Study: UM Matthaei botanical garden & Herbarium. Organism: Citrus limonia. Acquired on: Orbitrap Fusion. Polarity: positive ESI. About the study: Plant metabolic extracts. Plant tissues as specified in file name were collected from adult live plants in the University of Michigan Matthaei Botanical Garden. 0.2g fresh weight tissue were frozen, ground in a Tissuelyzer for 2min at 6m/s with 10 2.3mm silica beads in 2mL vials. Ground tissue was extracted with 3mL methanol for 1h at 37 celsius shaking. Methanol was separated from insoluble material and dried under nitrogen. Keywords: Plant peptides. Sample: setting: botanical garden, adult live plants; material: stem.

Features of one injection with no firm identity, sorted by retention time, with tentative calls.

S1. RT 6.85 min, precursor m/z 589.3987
81.9813 -- 49
83.0200 -- 41
84.8991 -- 53
87.1071 -- 45
115.0698 -- 42
147.0442 -- 118 = C9H7O2+
161.9580 -- 52
177.0538 -- 63 = C10H9O3+
218.1165 -- 233
372.2870 -- 81
405.2538 -- 56 = C26H33N2O2+
433.2831 -- 82
473.3163 -- 323 = C31H41N2O2+
502.3570 -- 54
529.3415 -- 568 = C34H45N2O3+
557.3730 -- 811 = C36H49N2O3+
571.3804 -- 79
589.3989 -- 1000 = C37H53N2O4+ (precursor)
Interpretation: Tentative composition C37H53N2O4+.

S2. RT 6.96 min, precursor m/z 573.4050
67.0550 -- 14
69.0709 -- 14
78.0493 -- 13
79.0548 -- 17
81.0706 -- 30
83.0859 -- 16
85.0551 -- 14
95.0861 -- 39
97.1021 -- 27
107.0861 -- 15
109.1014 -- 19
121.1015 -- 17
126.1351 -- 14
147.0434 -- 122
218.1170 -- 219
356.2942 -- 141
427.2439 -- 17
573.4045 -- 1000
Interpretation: Small ions: 121.1015 C9H13+, 109.1014 C8H13+, 107.0861 C8H11+, 95.0861 C7H11+, 83.0859 C6H11+, 79.0548 C6H7+. No confident formula. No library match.

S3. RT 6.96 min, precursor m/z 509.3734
147.0437 -- 120 = C9H7O2+
169.8347 -- 13
177.0544 -- 130 = C10H9O3+
192.1751 -- 16 = C13H22N+
245.2258 -- 14 = C18H29+
248.1275 -- 74 = C14H18NO3+
259.1974 -- 16
262.2533 -- 27 = C18H32N+
302.2474 -- 29 = C20H32NO+
319.1999 -- 32
319.2729 -- 73
345.2530 -- 19 = C21H33N2O2+
363.2632 -- 17
369.2187 -- 16 = C22H29N2O3+
397.2463 -- 93
425.2784 -- 16
440.3015 -- 39
509.3730 -- 1000 = C32H49N2O3+ (precursor)
Interpretation: Tentative composition C32H49N2O3+. This scan alone may not settle the call.

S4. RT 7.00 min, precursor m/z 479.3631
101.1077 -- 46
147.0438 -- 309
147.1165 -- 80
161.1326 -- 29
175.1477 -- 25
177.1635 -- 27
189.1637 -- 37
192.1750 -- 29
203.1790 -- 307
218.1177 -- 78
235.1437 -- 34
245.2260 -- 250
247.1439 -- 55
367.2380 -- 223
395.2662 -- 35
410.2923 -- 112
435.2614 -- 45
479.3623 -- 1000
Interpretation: Formula candidates: C31H47N2O2+ 0.73. If right, neutral C31H46N2O2, [M+H]+. Under C31H47N2O2+: peaks explained: 367.2380 C23H31N2O2+, 247.1439 C14H19N2O2+, 245.2260 C18H29+, 235.1437 C13H19N2O2+, 218.1177 C13H16NO2+, 203.1790 C15H23+, 192.1750 C13H22N+, 189.1637 C14H21+, 177.1635 C13H21+, 175.1477 C13H19+, 161.1326 C12H17+, 147.1165 C11H15+, 147.0438 C9H7O2+, 101.1077 C5H13N2+. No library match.

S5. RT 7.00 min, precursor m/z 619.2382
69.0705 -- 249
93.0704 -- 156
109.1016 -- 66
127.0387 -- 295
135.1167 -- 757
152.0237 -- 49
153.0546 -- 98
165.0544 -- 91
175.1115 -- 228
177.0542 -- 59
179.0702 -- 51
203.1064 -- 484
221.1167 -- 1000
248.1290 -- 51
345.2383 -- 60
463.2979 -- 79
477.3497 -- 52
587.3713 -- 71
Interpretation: Small ions: 153.0546 C8H9O3+, 135.1167 C10H15+, 127.0387 C6H7O3+, 109.1016 C8H13+, 93.0704 C7H9+, 69.0705 C5H9+. No confident formula. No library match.

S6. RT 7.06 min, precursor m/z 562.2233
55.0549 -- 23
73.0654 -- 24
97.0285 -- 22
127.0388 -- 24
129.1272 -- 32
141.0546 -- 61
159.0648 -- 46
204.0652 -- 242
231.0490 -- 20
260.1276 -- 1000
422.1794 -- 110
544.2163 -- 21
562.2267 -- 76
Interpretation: Small ions: 141.0546 C7H9O3+. Formula candidates: C23H36N3O13+ 0.23. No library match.

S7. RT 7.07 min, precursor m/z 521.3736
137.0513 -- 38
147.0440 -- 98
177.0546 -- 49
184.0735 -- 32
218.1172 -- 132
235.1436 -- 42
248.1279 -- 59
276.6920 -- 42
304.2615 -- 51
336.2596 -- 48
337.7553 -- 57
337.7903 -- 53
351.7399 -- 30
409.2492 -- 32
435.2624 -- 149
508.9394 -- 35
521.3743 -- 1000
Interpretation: Tentative composition C33H49N2O3+. Another ion of the same compound would help confirm this.

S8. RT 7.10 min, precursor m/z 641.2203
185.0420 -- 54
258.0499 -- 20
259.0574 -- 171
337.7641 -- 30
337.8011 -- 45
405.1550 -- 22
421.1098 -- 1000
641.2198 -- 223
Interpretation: Formula candidates: C31H38NaO13+ 0.54. If right, neutral C31H38O13, [M+Na]+. Under C31H38NaO13+: peaks explained: 421.1098 C18H22NaO10+, 259.0574 C12H12NaO5+, 185.0420 C6H10NaO5+. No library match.

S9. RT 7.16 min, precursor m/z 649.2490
55.0549 -- 106 = C4H7+
57.9126 -- 59
69.0705 -- 250 = C5H9+
73.0655 -- 77 = C4H9O+
93.0704 -- 131 = C7H9+
127.0390 -- 355 = C6H7O3+
135.1167 -- 869 = C10H15+
147.1161 -- 112 = C11H15+
153.0546 -- 188 = C8H9O3+
165.0547 -- 178 = C9H9O3+
175.1114 -- 256 = C12H15O+
193.1196 -- 125
203.1066 -- 618 = C13H15O2+
221.1169 -- 1000 = C13H17O3+
223.1305 -- 107
253.1406 -- 137
336.7371 -- 89
560.8784 -- 91
Interpretation: Tentative composition C32H41O14+.

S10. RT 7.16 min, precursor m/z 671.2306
121.0294 -- 38
288.0607 -- 59
289.0673 -- 251
337.7484 -- 51
337.7837 -- 76
337.8175 -- 54
451.1205 -- 1000 = C19H24NaO11+
469.3114 -- 42
501.7587 -- 37
671.2241 -- 163 = C32H40NaO14+ (precursor)
Interpretation: Tentative composition C32H40NaO14+.

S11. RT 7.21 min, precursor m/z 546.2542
55.0549 -- 810 = C4H7+
57.0705 -- 136 = C4H9+
73.0653 -- 1000 = C4H9O+
89.0600 -- 77 = C4H9O2+
97.0287 -- 120 = C5H5O2+
109.0284 -- 74 = C6H5O2+
111.0441 -- 316 = C6H7O2+
127.0390 -- 208 = C6H7O3+
129.1272 -- 854 = C8H17O+
133.0859 -- 70 = C6H13O3+
141.0542 -- 115 = C7H9O3+
145.0494 -- 76 = C6H9O4+
159.0646 -- 229 = C7H11O4+
213.0390 -- 259 = C9H9O6+
231.0494 -- 737 = C9H11O7+
288.0865 -- 219 = C15H14NO5+
291.2318 -- 44 = C19H31O2+
303.1063 -- 59
Interpretation: Tentative composition C25H40NO12+.

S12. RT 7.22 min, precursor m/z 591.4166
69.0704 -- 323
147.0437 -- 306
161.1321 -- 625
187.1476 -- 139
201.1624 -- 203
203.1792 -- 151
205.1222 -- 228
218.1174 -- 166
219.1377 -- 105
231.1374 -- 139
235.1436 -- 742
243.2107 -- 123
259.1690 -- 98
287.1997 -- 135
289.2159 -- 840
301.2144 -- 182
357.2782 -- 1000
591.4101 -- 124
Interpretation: Small ions: 69.0704 C5H9+. No confident formula. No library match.

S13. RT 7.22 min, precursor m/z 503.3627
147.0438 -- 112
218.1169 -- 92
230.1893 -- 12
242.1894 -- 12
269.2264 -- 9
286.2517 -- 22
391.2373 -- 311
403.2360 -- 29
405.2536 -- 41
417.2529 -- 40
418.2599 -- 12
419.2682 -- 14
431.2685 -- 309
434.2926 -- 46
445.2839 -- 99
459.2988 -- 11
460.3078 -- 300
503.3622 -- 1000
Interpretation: Formula candidates: C33H47N2O2+ 0.73. If right, neutral C33H46N2O2, [M+H]+. Under C33H47N2O2+: main product ions: 445.2839 C29H37N2O2+, 431.2685 C28H35N2O2+, 417.2529 C27H33N2O2+, 405.2536 C26H33N2O2+, 391.2373 C25H31N2O2+, 218.1169 C13H16NO2+, 147.0438 C9H7O2+. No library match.

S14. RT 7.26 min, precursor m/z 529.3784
147.0439 -- 83 = C9H7O2+
218.1172 -- 179 = C13H16NO2+
312.2680 -- 130 = C22H34N+
417.2521 -- 25
529.3781 -- 1000 = C35H49N2O2+ (precursor)
Interpretation: Tentative composition C35H49N2O2+.

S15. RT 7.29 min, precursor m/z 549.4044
57.0707 -- 26 = C4H9+
69.0706 -- 37 = C5H9+
71.0863 -- 34 = C5H11+
83.0862 -- 39 = C6H11+
95.0859 -- 25 = C7H11+
97.1017 -- 24 = C7H13+
147.0438 -- 101 = C9H7O2+
177.0890 -- 31
207.0985 -- 16
218.1171 -- 210 = C13H16NO2+
221.1174 -- 17 = C13H17O3+
223.1302 -- 17
239.2361 -- 18
253.1393 -- 28
258.2223 -- 20 = C18H28N+
332.2941 -- 137 = C22H38NO+
475.3302 -- 16
549.4050 -- 1000 = C35H53N2O3+ (precursor)
Interpretation: Tentative composition C35H53N2O3+.

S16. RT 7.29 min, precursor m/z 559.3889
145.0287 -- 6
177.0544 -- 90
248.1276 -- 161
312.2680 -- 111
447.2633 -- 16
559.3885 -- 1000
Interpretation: Formula candidates: C36H51N2O3+ 0.70. If right, neutral C36H50N2O3, [M+H]+. Under C36H51N2O3+: fragments: 447.2633 C28H35N2O3+, 312.2680 C22H34N+, 248.1276 C14H18NO3+, 177.0544 C10H9O3+. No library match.

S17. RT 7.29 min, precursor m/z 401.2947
69.0705 -- 96 = C5H9+
127.0389 -- 132
135.1166 -- 336 = C10H15+
144.0806 -- 657 = C10H10N+
150.1523 -- 36
161.9516 -- 39
161.9965 -- 39
177.0877 -- 70
203.1067 -- 127
207.0978 -- 40
221.1171 -- 273
249.8031 -- 37
258.2212 -- 1000 = C18H28N+
269.7890 -- 37
289.1981 -- 71
351.8339 -- 38
358.2397 -- 57
401.2912 -- 488 = C28H37N2+ (precursor)
Interpretation: Tentative composition C28H37N2+. Class: Indoles and derivatives.

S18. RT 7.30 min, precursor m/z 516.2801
55.0550 -- 525 = C4H7+
57.0706 -- 75 = C4H9+
73.0653 -- 845 = C4H9O+
97.0288 -- 28
109.0289 -- 26
111.0441 -- 119 = C6H7O2+
119.9472 -- 25
127.0388 -- 96 = C6H7O3+
129.1273 -- 1000 = C8H17O+
145.0494 -- 28
156.8941 -- 27
159.0648 -- 52 = C7H11O4+
213.0392 -- 91 = C9H9O6+
231.0495 -- 323 = C9H11O7+
249.0607 -- 104 = C9H13O8+
258.0756 -- 94 = C14H12NO4+
449.4840 -- 28
484.3352 -- 52
Interpretation: Tentative composition C25H42NO10+.

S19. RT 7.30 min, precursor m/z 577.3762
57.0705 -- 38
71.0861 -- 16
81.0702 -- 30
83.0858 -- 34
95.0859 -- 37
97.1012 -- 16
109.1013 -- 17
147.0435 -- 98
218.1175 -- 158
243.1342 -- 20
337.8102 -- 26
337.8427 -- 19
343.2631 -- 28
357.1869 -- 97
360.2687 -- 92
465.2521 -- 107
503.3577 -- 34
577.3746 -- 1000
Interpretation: Small ions: 109.1013 C8H13+, 97.1012 C7H13+, 95.0859 C7H11+, 83.0858 C6H11+, 81.0702 C6H9+, 71.0861 C5H11+. No confident formula. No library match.

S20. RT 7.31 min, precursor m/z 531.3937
147.0439 -- 121 = C9H7O2+
177.0879 -- 21
193.1193 -- 6
207.0973 -- 6
218.1173 -- 110 = C13H16NO2+
218.1385 -- 7
223.1296 -- 11
253.1412 -- 7
270.2206 -- 11
284.2375 -- 6 = C20H30N+
297.2565 -- 9
314.2835 -- 60 = C22H36N+
419.2686 -- 114 = C27H35N2O2+
433.2833 -- 33
459.2995 -- 14 = C30H39N2O2+
461.3148 -- 8
462.3236 -- 8
531.3939 -- 1000 = C35H51N2O2+ (precursor)
Interpretation: Tentative composition C35H51N2O2+.

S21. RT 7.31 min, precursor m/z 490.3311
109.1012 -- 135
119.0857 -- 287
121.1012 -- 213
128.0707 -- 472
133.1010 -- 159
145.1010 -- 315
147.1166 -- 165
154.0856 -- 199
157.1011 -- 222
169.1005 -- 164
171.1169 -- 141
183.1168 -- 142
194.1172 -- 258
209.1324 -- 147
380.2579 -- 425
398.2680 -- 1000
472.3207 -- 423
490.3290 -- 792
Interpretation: Losses from the precursor: H2O to 472.3207. Small ions: 171.1169 C13H15+, 157.1011 C12H13+, 147.1166 C11H15+, 145.1010 C11H13+, 133.1010 C10H13+, 128.0707 C6H10NO2+, 121.1012 C9H13+, 119.0857 C9H11+, 109.1012 C8H13+. No confident formula. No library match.

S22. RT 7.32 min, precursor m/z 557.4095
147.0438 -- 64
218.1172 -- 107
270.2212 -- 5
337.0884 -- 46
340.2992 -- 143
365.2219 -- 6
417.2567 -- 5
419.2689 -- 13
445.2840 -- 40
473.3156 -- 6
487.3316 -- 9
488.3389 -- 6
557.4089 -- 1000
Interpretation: Formula candidates: C37H53N2O2+ 0.75. If right, neutral C37H52N2O2, [M+H]+. Under C37H53N2O2+: fragments: 487.3316 C32H43N2O2+, 473.3156 C31H41N2O2+, 445.2840 C29H37N2O2+, 419.2689 C27H35N2O2+, 365.2219 C23H29N2O2+, 340.2992 C24H38N+, 218.1172 C13H16NO2+, 147.0438 C9H7O2+. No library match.

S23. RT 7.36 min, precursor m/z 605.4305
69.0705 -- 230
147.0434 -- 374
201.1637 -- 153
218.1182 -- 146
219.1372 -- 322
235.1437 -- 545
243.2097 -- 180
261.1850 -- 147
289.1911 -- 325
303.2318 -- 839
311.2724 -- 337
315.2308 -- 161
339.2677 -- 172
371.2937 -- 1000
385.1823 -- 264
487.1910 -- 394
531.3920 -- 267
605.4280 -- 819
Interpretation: No confident formula. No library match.

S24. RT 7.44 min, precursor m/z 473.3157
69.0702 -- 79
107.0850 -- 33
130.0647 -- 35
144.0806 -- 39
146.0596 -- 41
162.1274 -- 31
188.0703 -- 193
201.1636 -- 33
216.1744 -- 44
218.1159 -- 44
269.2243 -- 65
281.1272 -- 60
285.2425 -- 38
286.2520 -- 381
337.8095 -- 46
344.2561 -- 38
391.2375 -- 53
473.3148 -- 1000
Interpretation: Tentative composition C31H41N2O2+.

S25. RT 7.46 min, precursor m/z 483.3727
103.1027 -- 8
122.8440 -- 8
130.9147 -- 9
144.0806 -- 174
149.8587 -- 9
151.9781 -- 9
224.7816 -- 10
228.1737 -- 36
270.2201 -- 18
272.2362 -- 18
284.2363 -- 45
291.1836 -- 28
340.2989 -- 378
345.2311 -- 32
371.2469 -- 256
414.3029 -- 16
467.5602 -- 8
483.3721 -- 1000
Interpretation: Tentative composition C34H47N2+.
